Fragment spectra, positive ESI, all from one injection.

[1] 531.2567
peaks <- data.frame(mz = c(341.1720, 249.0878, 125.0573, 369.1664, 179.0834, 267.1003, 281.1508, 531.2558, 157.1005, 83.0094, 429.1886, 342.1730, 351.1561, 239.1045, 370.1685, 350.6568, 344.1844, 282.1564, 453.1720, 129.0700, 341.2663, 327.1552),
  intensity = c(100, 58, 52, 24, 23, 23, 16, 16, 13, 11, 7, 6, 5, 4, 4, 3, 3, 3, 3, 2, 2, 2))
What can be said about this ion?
By mass alone: 157.1005 C12H13+. Ranked ion formulas (unconfirmed): C27H40NaO9+ (89% of fragment height). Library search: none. Observed at 3.0 min.

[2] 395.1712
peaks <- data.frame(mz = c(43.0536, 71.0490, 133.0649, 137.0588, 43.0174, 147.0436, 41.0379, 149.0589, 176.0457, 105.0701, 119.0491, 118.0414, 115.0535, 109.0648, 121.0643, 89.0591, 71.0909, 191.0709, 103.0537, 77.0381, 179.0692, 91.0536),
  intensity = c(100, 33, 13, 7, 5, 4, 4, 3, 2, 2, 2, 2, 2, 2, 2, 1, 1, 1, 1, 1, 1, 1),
  annotation = c("C3H7+", "C4H7O+", "C9H9O+", "C8H9O2+", "C2H3O+", "C9H7O2+", NA, NA, NA, NA, NA, NA, NA, NA, NA, NA, NA, NA, NA, NA, NA, NA))
Which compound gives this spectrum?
C20H27O8+; most likely C20H26O8 as [M+H]+. No structure assigned. A better scan would help confirm this. (p = 0.78). Observed at 3.1 min.

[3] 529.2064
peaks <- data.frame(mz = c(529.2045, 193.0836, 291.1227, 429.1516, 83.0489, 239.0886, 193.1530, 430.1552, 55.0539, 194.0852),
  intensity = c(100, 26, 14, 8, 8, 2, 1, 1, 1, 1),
  annotation = c("precursor", "C9H14NaO3+", "C16H19O5+ from *C(C)C(OC(=O)C(C)=CC)c1cc(OC)c2c(c1)OCO2", NA, "C5H7O+ from *C(=O)C(C)=CC", "C10H16NaO5+", NA, NA, NA, NA))
What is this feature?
Likely Neohelmanthicin A, CC=C(C)C(=O)OC(c1cc(OC)c2c(c1)OCO2)C(C)OC(=O)C(C)(O)C(C)OC(=O)C(C)=CC (C26H34O10, [M+Na]+). Likely class: Benzodioxoles. (p = 0.73). Observed at 3.3 min.
Candidates for C26H34O10 [M+Na]+, with the chance of each: Neohelmanthicin A, CC=C(C)C(=O)OC(c1cc(OC)c2c(c1)OCO2)C(C)OC(=O)C(C)(O)C(C)OC(=O)C(C)=CC 0.73; CC=C(C)C(=O)OC(c1cc(OC)c2c(c1)OCO2)C(C)OC(=O)C(C)(OC(=O)C(C)=CC)C(C)O 0.03; not listed 0.24

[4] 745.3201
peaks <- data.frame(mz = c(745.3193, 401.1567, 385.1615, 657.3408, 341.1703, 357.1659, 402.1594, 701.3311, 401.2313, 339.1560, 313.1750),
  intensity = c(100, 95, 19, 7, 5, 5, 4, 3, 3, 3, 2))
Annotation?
Ranked ion formulas (unconfirmed): C40H50NaO12+ (100% of fragment height). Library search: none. Observed at 3.1 min.

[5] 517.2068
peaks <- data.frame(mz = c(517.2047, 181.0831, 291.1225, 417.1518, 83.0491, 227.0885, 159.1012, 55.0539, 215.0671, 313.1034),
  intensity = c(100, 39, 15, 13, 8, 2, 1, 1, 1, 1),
  annotation = c("precursor", "C8H14NaO3+", "C16H19O5+", NA, "C5H7O+", "C9H16NaO5+", NA, NA, NA, NA))
What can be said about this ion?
C25H34NaO10+; most likely C25H34O10 as [M+Na]+. No structure assigned. (p = 0.87). Observed at 3.1 min.
Candidates for C25H34O10 [M+Na]+, with the chance of each: CC=C(C)C(=O)OC(c1cc(OC)c2c(c1)OCO2)C(C)OC(=O)C(C)(O)C(C)OC(=O)CCC 0.48; CC=C(C)C(=O)OC(c1cc(OC)c2c(c1)OCO2)C(C)OC(=O)C(O)C(C)OC(=O)CC(C)C 0.09; COc1cc(C(OC(=O)C=C(C)C)C(C)OC(=O)C(O)C(C)OC(=O)CC(C)C)cc2c1OCO2 0.03; not listed 0.40

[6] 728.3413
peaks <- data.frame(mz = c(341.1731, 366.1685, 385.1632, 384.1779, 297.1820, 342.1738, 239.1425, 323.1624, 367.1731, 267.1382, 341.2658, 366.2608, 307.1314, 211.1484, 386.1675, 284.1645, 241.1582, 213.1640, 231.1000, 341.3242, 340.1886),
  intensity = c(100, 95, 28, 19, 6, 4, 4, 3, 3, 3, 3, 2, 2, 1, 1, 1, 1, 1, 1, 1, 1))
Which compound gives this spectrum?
Ranked ion formulas (unconfirmed): C42H50NO10+ (98% of fragment height). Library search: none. Observed at 3.0 min.

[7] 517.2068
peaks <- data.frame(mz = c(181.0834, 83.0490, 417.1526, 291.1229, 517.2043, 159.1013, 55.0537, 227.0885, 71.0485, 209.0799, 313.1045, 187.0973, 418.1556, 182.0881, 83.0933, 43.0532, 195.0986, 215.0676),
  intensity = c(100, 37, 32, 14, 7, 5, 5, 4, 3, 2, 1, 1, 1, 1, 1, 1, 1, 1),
  annotation = c("C8H14NaO3+", "C5H7O+", NA, "C16H19O5+", "precursor", "C8H15O3+", "C4H7+", "C9H16NaO5+", NA, NA, NA, NA, NA, NA, NA, NA, NA, NA))
Which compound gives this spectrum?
C25H34NaO10+; most likely C25H34O10 as [M+Na]+. No structure assigned. (p = 0.87). Observed at 3.0 min.
Candidates for C25H34O10 [M+Na]+, with the chance of each: CC=C(C)C(=O)OC(c1cc(OC)c2c(c1)OCO2)C(C)OC(=O)C(C)(O)C(C)OC(=O)CCC 0.48; CC=C(C)C(=O)OC(c1cc(OC)c2c(c1)OCO2)C(C)OC(=O)C(O)C(C)OC(=O)CC(C)C 0.09; COc1cc(C(OC(=O)C=C(C)C)C(C)OC(=O)C(O)C(C)OC(=O)CC(C)C)cc2c1OCO2 0.03; not listed 0.40

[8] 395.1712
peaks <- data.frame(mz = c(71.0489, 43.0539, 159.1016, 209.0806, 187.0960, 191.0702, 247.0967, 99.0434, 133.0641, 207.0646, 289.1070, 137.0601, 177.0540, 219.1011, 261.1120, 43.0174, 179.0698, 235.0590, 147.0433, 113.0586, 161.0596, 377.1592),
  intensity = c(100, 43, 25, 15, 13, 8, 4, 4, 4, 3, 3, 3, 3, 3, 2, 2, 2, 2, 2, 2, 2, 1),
  annotation = c("C4H7O+", "C3H7+", "C8H15O3+", "C11H13O4+ (loss of C9H14O4)", "C9H15O4+", "C11H11O3+", "C14H15O4+ (loss of C6H12O4)", NA, NA, NA, NA, NA, NA, NA, NA, NA, NA, NA, NA, NA, NA, NA))
What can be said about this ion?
Ion formula probably C20H27O8+. (p = 0.51). Observed at 3.1 min.
Candidates for C20H28O9 [M+H-H2O]+, with the chance of each: CCCC(=O)OC(C)C(C)(O)C(=O)OC(C)C(O)c1cc(OC)c2c(c1)OCO2 0.18; not listed 0.82

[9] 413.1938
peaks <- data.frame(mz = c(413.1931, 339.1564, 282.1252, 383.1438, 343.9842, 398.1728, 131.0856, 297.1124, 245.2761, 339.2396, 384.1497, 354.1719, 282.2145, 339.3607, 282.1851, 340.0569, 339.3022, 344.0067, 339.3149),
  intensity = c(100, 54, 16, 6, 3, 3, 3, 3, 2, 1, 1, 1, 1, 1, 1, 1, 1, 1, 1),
  annotation = c("precursor", NA, NA, "C20H24NaO6+ (loss of C2H6)", NA, NA, "C10H11+", NA, NA, NA, NA, NA, NA, NA, NA, NA, NA, NA, NA))
Which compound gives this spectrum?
Ion formula probably C22H30NaO6+. A better scan would help confirm this. (p = 0.79). Observed at 3.1 min.

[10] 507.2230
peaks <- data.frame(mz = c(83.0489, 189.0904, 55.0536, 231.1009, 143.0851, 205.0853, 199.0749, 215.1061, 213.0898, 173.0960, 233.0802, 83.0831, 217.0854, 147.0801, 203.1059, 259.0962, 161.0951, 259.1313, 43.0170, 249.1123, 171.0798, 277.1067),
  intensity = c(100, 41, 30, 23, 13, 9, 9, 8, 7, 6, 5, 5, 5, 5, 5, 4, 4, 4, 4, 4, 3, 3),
  annotation = c("C5H7O+", "C12H13O2+", "C4H7+", "C14H15O3+", "C11H11+", "C12H13O3+", "C13H11O2+", "C14H15O2+", "C14H13O2+", "C12H13O+", "C13H13O4+", NA, "C13H13O3+", "C10H11O+", "C13H15O2+", "C15H15O4+", "C11H13O+", "C16H19O3+", "C2H3O+", "C14H17O4+", NA, NA))
Which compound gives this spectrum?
Ion formula probably C26H35O10+. (p = 0.64). Observed at 3.1 min.

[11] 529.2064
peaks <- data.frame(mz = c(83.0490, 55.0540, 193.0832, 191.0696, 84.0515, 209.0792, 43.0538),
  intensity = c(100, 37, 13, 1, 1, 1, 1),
  annotation = c("C5H7O+", "C4H7+", "C9H14NaO3+", NA, NA, NA, NA))
Best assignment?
[M+Na]+ of C26H34O10; best candidate, uncertain: Neohelmanthicin A, CC=C(C)C(=O)OC(c1cc(OC)c2c(c1)OCO2)C(C)OC(=O)C(C)(O)C(C)OC(=O)C(C)=CC. (p = 0.60). Observed at 3.2 min.
Candidates for C26H34O10 [M+Na]+, with the chance of each: Neohelmanthicin A, CC=C(C)C(=O)OC(c1cc(OC)c2c(c1)OCO2)C(C)OC(=O)C(C)(O)C(C)OC(=O)C(C)=CC 0.60; not listed 0.40

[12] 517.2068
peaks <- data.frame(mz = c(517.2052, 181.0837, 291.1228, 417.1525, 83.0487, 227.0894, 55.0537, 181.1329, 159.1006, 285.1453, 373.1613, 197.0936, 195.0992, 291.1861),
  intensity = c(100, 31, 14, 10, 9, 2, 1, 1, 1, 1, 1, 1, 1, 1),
  annotation = c("precursor", "C8H14NaO3+", "C16H19O5+", NA, "C5H7O+", NA, "C4H7+", NA, NA, NA, NA, NA, NA, NA))
Which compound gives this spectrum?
C25H34NaO10+; most likely C25H34O10 as [M+Na]+. No structure assigned. (p = 0.87). Observed at 3.1 min.
Candidates for C25H34O10 [M+Na]+, with the chance of each: CC=C(C)C(=O)OC(c1cc(OC)c2c(c1)OCO2)C(C)OC(=O)C(C)(O)C(C)OC(=O)CCC 0.48; CC=C(C)C(=O)OC(c1cc(OC)c2c(c1)OCO2)C(C)OC(=O)C(O)C(C)OC(=O)CC(C)C 0.09; COc1cc(C(OC(=O)C=C(C)C)C(C)OC(=O)C(O)C(C)OC(=O)CC(C)C)cc2c1OCO2 0.03; not listed 0.40

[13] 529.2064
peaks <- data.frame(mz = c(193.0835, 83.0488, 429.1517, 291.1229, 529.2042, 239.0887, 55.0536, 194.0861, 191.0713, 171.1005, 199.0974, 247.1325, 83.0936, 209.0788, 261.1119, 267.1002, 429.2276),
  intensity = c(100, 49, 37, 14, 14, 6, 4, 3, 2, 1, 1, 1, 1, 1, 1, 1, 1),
  annotation = c("C9H14NaO3+", "C5H7O+ from *C(=O)C(C)=CC", NA, "C16H19O5+ from *C(C)C(OC(=O)C(C)=CC)c1cc(OC)c2c(c1)OCO2", "precursor", "C10H16NaO5+", NA, NA, NA, NA, NA, NA, NA, NA, NA, NA, NA))
What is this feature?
Likely Neohelmanthicin A, CC=C(C)C(=O)OC(c1cc(OC)c2c(c1)OCO2)C(C)OC(=O)C(C)(O)C(C)OC(=O)C(C)=CC (C26H34O10, [M+Na]+). Likely class: Benzodioxoles. (p = 0.73). Observed at 3.1 min.
Candidates for C26H34O10 [M+Na]+, with the chance of each: Neohelmanthicin A, CC=C(C)C(=O)OC(c1cc(OC)c2c(c1)OCO2)C(C)OC(=O)C(C)(O)C(C)OC(=O)C(C)=CC 0.73; CC=C(C)C(=O)OC(c1cc(OC)c2c(c1)OCO2)C(C)OC(=O)C(C)(OC(=O)C(C)=CC)C(C)O 0.03; not listed 0.24

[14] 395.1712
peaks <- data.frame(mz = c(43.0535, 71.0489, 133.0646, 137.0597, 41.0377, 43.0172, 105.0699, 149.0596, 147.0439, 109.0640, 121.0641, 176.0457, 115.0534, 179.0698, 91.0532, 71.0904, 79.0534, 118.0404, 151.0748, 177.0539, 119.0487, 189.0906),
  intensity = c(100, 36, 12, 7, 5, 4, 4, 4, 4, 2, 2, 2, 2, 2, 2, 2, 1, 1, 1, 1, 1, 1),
  annotation = c("C3H7+", "C4H7O+", "C9H9O+", "C8H9O2+", "C3H5+", "C2H3O+", "C8H9+", "C9H9O2+", NA, NA, NA, NA, NA, NA, NA, NA, NA, NA, NA, NA, NA, NA))
What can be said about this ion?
C20H27O8+; most likely C20H26O8 as [M+H]+. No structure assigned. A better scan would help confirm this. (p = 0.80). Observed at 3.1 min.

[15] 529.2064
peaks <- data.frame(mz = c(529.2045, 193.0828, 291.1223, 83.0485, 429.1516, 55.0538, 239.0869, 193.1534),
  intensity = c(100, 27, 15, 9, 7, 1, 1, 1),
  annotation = c("precursor", "C9H14NaO3+", "C16H19O5+ from *C(C)C(OC(=O)C(C)=CC)c1cc(OC)c2c(c1)OCO2", "C5H7O+ from *C(=O)C(C)=CC", NA, "C4H7+ from *C(C)=CC", NA, NA))
What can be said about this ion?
Likely Neohelmanthicin A, CC=C(C)C(=O)OC(c1cc(OC)c2c(c1)OCO2)C(C)OC(=O)C(C)(O)C(C)OC(=O)C(C)=CC (C26H34O10, [M+Na]+). Likely class: Benzodioxoles. (p = 0.73). Observed at 3.3 min.
Candidates for C26H34O10 [M+Na]+, with the chance of each: Neohelmanthicin A, CC=C(C)C(=O)OC(c1cc(OC)c2c(c1)OCO2)C(C)OC(=O)C(C)(O)C(C)OC(=O)C(C)=CC 0.73; CC=C(C)C(=O)OC(c1cc(OC)c2c(c1)OCO2)C(C)OC(=O)C(C)(OC(=O)C(C)=CC)C(C)O 0.03; not listed 0.24

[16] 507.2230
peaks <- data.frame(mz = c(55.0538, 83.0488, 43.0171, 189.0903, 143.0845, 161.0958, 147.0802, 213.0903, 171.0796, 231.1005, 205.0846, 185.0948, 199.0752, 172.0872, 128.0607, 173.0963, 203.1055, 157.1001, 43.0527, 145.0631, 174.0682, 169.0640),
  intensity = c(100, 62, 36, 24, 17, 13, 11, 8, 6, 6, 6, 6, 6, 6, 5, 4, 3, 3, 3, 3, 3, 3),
  annotation = c("C4H7+", "C5H7O+", "C2H3O+", "C12H13O2+", "C11H11+", "C11H13O+", "C10H11O+", "C14H13O2+", "C12H11O+", "C14H15O3+", "C12H13O3+", "C13H13O+", "C13H11O2+", NA, NA, NA, NA, NA, NA, NA, NA, NA))
Which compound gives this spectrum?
Ion formula probably C26H35O10+. (p = 0.59). Observed at 3.1 min.

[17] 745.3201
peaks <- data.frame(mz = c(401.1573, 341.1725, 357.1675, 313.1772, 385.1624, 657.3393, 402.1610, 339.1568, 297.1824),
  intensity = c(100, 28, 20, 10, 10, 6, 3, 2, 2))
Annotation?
Ranked ion formulas (unconfirmed): C42H49O12+ (100% of fragment height). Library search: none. Observed at 3.1 min.

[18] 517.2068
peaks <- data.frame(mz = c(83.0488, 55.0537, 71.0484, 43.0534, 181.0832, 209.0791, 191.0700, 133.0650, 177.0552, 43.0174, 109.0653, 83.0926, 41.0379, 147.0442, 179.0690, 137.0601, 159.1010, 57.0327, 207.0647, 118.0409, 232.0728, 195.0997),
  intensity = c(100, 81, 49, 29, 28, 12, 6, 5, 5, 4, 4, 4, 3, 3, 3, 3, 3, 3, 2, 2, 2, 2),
  annotation = c("C5H7O+", "C4H7+", "C4H7O+", "C3H7+", "C8H14NaO3+", NA, "C11H11O3+", "C9H9O+", "C10H9O3+", "C2H3O+", "C7H9O+", NA, NA, NA, NA, NA, NA, NA, NA, NA, NA, NA))
Identity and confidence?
[M+Na]+ of C25H34O10; best candidate, uncertain: CC=C(C)C(=O)OC(c1cc(OC)c2c(c1)OCO2)C(C)OC(=O)C(C)(O)C(C)OC(=O)CCC. (p = 0.57). Observed at 3.1 min.
Candidates for C25H34O10 [M+Na]+, with the chance of each: CC=C(C)C(=O)OC(c1cc(OC)c2c(c1)OCO2)C(C)OC(=O)C(C)(O)C(C)OC(=O)CCC 0.57; not listed 0.43

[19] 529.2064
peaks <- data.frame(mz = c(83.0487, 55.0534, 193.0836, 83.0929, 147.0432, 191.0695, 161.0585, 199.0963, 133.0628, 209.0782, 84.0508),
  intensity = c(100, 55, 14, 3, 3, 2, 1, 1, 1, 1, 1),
  annotation = c("C5H7O+", "C4H7+", "C9H14NaO3+", NA, NA, NA, NA, NA, NA, NA, NA))
Annotation?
[M+Na]+ of C26H34O10; best candidate, uncertain: Neohelmanthicin A, CC=C(C)C(=O)OC(c1cc(OC)c2c(c1)OCO2)C(C)OC(=O)C(C)(O)C(C)OC(=O)C(C)=CC. (p = 0.60). Observed at 3.3 min.
Candidates for C26H34O10 [M+Na]+, with the chance of each: Neohelmanthicin A, CC=C(C)C(=O)OC(c1cc(OC)c2c(c1)OCO2)C(C)OC(=O)C(C)(O)C(C)OC(=O)C(C)=CC 0.60; not listed 0.40

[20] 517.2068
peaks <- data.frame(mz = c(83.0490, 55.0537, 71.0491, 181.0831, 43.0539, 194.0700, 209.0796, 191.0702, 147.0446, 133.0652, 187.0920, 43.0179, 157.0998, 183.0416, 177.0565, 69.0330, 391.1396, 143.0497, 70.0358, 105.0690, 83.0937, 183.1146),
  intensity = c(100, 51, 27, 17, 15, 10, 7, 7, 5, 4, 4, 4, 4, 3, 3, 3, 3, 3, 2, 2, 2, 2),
  annotation = c("C5H7O+", "C4H7+", "C4H7O+", "C8H14NaO3+", "C3H7+", "C12H11NaO+•", "C11H13O4+", "C11H11O3+", "C9H7O2+", NA, NA, NA, NA, NA, NA, NA, NA, NA, NA, NA, NA, NA))
Annotation?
[M+Na]+ of C25H34O10; best candidate, uncertain: CC=C(C)C(=O)OC(c1cc(OC)c2c(c1)OCO2)C(C)OC(=O)C(C)(O)C(C)OC(=O)CCC. (p = 0.56). Observed at 3.0 min.
Candidates for C25H34O10 [M+Na]+, with the chance of each: CC=C(C)C(=O)OC(c1cc(OC)c2c(c1)OCO2)C(C)OC(=O)C(C)(O)C(C)OC(=O)CCC 0.56; not listed 0.44

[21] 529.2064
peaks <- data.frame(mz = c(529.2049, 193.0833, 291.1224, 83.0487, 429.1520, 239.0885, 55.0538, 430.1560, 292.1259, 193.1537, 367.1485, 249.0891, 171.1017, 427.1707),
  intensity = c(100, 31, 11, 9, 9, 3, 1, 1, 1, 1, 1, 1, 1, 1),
  annotation = c("precursor", "C9H14NaO3+", "C16H19O5+ from *C(C)C(OC(=O)C(C)=CC)c1cc(OC)c2c(c1)OCO2", "C5H7O+ from *C(=O)C(C)=CC", NA, "C10H16NaO5+", NA, NA, NA, NA, NA, NA, NA, NA))
Best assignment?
Likely Neohelmanthicin A, CC=C(C)C(=O)OC(c1cc(OC)c2c(c1)OCO2)C(C)OC(=O)C(C)(O)C(C)OC(=O)C(C)=CC (C26H34O10, [M+Na]+). Likely class: Benzodioxoles. (p = 0.73). Observed at 3.1 min.
Candidates for C26H34O10 [M+Na]+, with the chance of each: Neohelmanthicin A, CC=C(C)C(=O)OC(c1cc(OC)c2c(c1)OCO2)C(C)OC(=O)C(C)(O)C(C)OC(=O)C(C)=CC 0.73; CC=C(C)C(=O)OC(c1cc(OC)c2c(c1)OCO2)C(C)OC(=O)C(C)(OC(=O)C(C)=CC)C(C)O 0.03; not listed 0.24

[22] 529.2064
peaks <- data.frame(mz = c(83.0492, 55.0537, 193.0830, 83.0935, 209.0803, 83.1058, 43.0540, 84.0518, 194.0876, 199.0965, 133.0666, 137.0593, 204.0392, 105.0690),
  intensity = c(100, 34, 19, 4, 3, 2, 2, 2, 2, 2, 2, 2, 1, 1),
  annotation = c("C5H7O+", "C4H7+", "C9H14NaO3+", NA, NA, NA, NA, NA, NA, NA, NA, NA, NA, NA))
Annotation?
[M+Na]+ of C26H34O10; best candidate, uncertain: Neohelmanthicin A, CC=C(C)C(=O)OC(c1cc(OC)c2c(c1)OCO2)C(C)OC(=O)C(C)(O)C(C)OC(=O)C(C)=CC. (p = 0.60). Observed at 3.1 min.
Candidates for C26H34O10 [M+Na]+, with the chance of each: Neohelmanthicin A, CC=C(C)C(=O)OC(c1cc(OC)c2c(c1)OCO2)C(C)OC(=O)C(C)(O)C(C)OC(=O)C(C)=CC 0.60; not listed 0.40

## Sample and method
Organism or sample type: Thapsia garganica
Preparation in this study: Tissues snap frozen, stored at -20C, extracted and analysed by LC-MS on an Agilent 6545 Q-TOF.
Data set: Thapsia Chemical Defense
Tags: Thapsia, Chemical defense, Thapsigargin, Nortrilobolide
